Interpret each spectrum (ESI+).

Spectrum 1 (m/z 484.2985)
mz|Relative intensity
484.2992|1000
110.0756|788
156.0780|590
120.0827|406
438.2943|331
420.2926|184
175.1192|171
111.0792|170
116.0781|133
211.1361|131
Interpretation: Small ions: 156.0780 C6H10N3O2+. Formula: undetermined. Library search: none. RT = 4.1 min

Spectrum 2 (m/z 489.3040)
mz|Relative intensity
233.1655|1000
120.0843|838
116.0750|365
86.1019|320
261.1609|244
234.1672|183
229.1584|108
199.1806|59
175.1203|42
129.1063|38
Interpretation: Ion formula C26H41N4O5+; adduct and structure open. RT = 4.1 min

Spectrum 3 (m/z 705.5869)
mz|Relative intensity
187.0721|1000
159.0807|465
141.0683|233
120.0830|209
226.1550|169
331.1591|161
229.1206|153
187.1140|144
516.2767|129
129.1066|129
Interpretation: Best ion formula, uncertain: C39H82N2O6P+. RT = 4.1 min

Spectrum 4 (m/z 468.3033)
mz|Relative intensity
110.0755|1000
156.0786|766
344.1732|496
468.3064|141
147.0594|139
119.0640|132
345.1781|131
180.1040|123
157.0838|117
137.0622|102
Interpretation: Best ion formula, uncertain: C24H42N3O6+. A better scan would help confirm this. Some main peaks are unassigned, so the spectrum may be mixed. RT = 4.2 min

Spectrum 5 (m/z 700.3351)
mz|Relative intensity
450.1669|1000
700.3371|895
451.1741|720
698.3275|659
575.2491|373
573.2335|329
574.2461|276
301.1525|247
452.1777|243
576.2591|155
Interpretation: Formula: undetermined. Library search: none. RT = 4.3 min

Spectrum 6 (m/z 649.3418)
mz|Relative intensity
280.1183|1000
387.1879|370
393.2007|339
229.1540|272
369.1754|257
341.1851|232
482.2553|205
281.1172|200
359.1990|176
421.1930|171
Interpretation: Likely formula C32H48N4O10 ([M+H]+, ion C32H49N4O10+). RT = 4.3 min

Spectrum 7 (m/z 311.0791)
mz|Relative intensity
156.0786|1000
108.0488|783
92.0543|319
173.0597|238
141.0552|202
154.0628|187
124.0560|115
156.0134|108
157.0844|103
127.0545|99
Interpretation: [M+H]+ of C12H14N4O4S, probably Sulfadimethoxine, COc1cc(NS(=O)(=O)c2ccc(N)cc2)nc(OC)n1. Class: Benzene and substituted derivatives. RT = 4.3 min.
Possible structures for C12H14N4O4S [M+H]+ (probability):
- Sulfadimethoxine, COc1cc(NS(=O)(=O)c2ccc(N)cc2)nc(OC)n1: 79%
- Sulfadoxine, COc1ncnc(NS(=O)(=O)c2ccc(N)cc2)c1OC: 8%
- sulphamoprine, COc1cc(OC)nc(NS(=O)(=O)c2ccc(N)cc2)n1: 7%
- not listed: 6%

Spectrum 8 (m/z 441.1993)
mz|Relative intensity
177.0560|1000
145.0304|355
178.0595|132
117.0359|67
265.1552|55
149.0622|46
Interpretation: [M+H]+ of C24H28N2O6, probably Diferuloyl putrescine, COc1cc(C=CC(=O)NCCCCNC(=O)C=Cc2ccc(O)c(OC)c2)ccc1O. Class: Cinnamic acids and derivatives. RT = 4.3 min.
Possible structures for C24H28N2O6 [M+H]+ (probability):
- Diferuloyl putrescine, COc1cc(C=CC(=O)NCCCCNC(=O)C=Cc2ccc(O)c(OC)c2)ccc1O: 85%
- not listed: 15%

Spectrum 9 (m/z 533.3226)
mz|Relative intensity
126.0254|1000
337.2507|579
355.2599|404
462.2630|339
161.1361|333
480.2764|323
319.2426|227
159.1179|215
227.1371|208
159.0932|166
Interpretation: Likely formula C26H45NO7S ([M+NH4]+, ion C26H49N2O7S+). Class: Steroids and steroid derivatives. RT = 4.3 min.
Possible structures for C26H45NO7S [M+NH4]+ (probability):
- taurohyocholic acid, CC(CCC(=O)NCCS(=O)(=O)O)C1CCC2C3C(O)C(O)C4CC(O)CCC4(C)C3CCC12C: 27%
- CC(CCC(=O)NCCS(=O)(=O)O)C1CCC2C3(O)CCC4CC(O)CCC4(C)C3CC(O)C12C: 5%
- CC(CCC(=O)NCCS(=O)(=O)O)C1CCC2(O)C3C(O)CC4CC(O)CCC4(C)C3CCC12C: 4%
- not listed: 64%

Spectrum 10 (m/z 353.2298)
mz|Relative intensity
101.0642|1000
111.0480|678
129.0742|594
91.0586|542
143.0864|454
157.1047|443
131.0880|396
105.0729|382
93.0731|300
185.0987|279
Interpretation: Ion formula C20H33O5+; adduct and structure open. A better scan would help confirm this. Some main peaks are unassigned, so the spectrum may be mixed. RT = 4.4 min

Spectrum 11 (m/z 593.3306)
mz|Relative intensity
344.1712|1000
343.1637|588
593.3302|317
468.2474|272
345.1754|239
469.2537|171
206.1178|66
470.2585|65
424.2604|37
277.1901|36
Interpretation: Likely formula C33H44N4O6 ([M+H]+, ion C33H45N4O6+). Class: Tetrapyrroles and derivatives. RT = 4.4 min.
Possible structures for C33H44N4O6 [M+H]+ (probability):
- CCC1=C(C)C(Cc2[nH]c(C=C3N=C(CC4NC(=O)C(C)C4CC)C(C)=C3CCC(=O)O)c(CCC(=O)O)c2C)NC1=O (in silico): 16%
- not listed: 84%

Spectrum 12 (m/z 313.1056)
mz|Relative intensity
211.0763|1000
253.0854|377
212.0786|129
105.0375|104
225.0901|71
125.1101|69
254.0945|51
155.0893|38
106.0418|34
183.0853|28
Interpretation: Best ion formula, uncertain: C18H17O5+. A better scan would help confirm this. RT = 4.5 min

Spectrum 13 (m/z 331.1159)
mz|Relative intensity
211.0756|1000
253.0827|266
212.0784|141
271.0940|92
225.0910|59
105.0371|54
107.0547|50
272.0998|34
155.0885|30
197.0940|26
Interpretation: Best ion formula, uncertain: C18H19O6+. This ion alone may not settle the call. RT = 4.5 min

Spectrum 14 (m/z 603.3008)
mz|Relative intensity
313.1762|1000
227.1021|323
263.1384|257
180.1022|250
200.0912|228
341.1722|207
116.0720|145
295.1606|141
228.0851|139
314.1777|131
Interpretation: Likely formula C30H42N4O9 ([M+H]+, ion C30H43N4O9+). A better scan would help confirm this. RT = 4.6 min

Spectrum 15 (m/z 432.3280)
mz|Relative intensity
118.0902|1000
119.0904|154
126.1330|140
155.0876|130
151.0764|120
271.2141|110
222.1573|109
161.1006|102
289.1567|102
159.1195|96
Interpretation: Small ions: 151.0764 C9H11O2+. Formula: undetermined. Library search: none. RT = 4.6 min

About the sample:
Species: Mus musculus
Instrument: maXis 4G
Preparation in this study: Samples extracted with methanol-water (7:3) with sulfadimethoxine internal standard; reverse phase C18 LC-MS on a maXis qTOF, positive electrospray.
Sample: treatment: taurocholic acid gavage; material: colon; extract: methanol-water (7:3)
Dataset: Bile acids gavage experiment
Keywords: bile acids, mice
